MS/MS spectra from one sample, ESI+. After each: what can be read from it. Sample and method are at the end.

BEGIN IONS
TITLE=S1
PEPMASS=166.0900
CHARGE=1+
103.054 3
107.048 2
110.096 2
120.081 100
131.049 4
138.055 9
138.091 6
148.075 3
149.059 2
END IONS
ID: No confident formula. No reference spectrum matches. Elutes at 81 s.

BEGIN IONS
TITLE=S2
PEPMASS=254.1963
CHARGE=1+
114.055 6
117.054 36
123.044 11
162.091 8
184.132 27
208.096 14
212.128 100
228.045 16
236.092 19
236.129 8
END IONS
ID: No confident formula. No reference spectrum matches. Elutes at 206 s.

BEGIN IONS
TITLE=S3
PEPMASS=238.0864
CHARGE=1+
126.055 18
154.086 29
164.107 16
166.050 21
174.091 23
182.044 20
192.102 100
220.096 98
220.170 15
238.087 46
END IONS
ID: Low-mass fragments fit 164.107 C10H14NO+. No confident formula. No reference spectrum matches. Elutes at 302 s.

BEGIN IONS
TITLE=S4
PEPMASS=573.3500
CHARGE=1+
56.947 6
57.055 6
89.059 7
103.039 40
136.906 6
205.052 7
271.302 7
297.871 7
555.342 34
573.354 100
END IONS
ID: Low-mass fragments fit 103.039 C4H7O3+, 89.059 C4H9O2+. Often a marker: 89.059 (polyethylene glycol unit); isomers are possible. No confident formula. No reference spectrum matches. Elutes at 598 s.

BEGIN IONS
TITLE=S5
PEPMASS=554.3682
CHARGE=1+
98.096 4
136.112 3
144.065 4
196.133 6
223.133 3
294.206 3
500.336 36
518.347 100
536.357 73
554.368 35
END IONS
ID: Ion formula probably C30H52NO8+. Elutes at 643 s.
Peak formulas, by exact mass: 98.096 C6H12N+; 196.133 C11H18NO2+; 500.336 C30H46NO5+ (loss of 3 H2O); 518.347 C30H48NO6+ (loss of 2 H2O); 536.357 C30H50NO7+ (loss of H2O); 554.368 C30H52NO8+ precursor

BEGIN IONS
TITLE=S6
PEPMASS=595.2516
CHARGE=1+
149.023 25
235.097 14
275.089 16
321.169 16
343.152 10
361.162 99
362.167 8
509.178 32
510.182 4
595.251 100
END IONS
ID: Ranked ion formulas (unconfirmed): C31H40NaO10+ (87% of fragment height). If right, neutral C31H40O10, [M+Na]+. Assuming C31H40NaO10+: fragments: 509.178 C26H30NaO9+, 361.162 C18H26NaO6+, 343.152 C18H24NaO5+, 321.169 C18H25O5+, 275.089 C13H16NaO5+, 235.097 C13H15O4+, 149.023 C8H5O3+. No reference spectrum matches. Elutes at 1077 s.

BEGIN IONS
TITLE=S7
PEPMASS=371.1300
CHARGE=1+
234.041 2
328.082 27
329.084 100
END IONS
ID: Ranked ion formulas (unconfirmed): C24H20ClN2+ (62% of fragment height). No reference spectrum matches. Elutes at 1185 s.

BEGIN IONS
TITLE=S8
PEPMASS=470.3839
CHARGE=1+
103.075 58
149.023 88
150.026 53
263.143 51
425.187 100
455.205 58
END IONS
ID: Ion formula probably C27H52NO5+. This ion alone may not settle the call. Elutes at 1273 s.

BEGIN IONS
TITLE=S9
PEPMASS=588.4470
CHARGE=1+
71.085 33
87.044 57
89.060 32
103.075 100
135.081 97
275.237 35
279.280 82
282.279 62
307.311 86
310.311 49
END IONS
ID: Ion formula probably C32H62NO8+. Elutes at 1283 s.
Peak formulas, by exact mass: 71.085 C5H11+; 87.044 C4H7O2+; 103.075 C5H11O2+; 135.081 C9H11O+; 275.237 C19H31O+; 282.279 C18H36NO+; 310.311 C20H40NO+

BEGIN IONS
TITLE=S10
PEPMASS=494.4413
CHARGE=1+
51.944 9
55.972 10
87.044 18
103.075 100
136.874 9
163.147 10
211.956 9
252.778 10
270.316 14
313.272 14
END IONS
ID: Low-mass fragments fit 103.075 C5H11O2+, 87.044 C4H7O2+. No confident formula. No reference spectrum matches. Elutes at 1313 s.

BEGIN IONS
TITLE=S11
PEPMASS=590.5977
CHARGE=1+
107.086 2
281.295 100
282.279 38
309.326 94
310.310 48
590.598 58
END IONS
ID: Ranked ion formulas (unconfirmed): C38H76N3O+ (70% of fragment height). If right, neutral C38H75N3O, [M+H]+. Assuming C38H76N3O+: main product ions: 310.310 C20H40NO+, 309.326 C20H41N2+, 282.279 C18H36NO+, 281.295 C18H37N2+. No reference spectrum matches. Elutes at 1328 s.

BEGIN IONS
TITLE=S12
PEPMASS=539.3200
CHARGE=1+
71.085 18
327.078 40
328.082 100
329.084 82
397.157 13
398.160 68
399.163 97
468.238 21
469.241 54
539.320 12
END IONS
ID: Ion formula probably C33H46O4P+. The selected precursor is its M+2 isotope peak. Elutes at 1363 s.

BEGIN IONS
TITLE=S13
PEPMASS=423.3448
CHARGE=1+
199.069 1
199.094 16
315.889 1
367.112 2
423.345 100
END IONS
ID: Ion C24H48NaO4+, likely [M+Na]+ of C24H48O4; structure open. Elutes at 1382 s.
Chance of each structure for C24H48O4 [M+Na]+: hexadecyl 4-(2-ethoxyethoxy)butanoate, CCCCCCCCCCCCCCCCOC(=O)CCCOCCOCC (10%); 2-hexyldecyl 4-(2-ethoxyethoxy)butanoate, CCCCCCCCC(CCCCCC)COC(=O)CCCOCCOCC (3%); other (87%)
Peak formulas, by exact mass: 199.094 C8H16NaO4+; 423.345 C24H48NaO4+ precursor

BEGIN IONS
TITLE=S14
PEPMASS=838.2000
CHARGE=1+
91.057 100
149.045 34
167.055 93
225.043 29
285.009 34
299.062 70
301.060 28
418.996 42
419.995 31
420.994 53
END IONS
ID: Reads as siloxane background ion. Elutes at 1412 s.

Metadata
Source given for the study: environmental samples
Acquired on: Q Exactive
Preparation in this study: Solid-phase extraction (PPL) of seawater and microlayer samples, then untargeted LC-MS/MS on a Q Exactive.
Extract: solid-phase extraction (PPL)
Setting: seaspray mesocosm
Material: filter
Title: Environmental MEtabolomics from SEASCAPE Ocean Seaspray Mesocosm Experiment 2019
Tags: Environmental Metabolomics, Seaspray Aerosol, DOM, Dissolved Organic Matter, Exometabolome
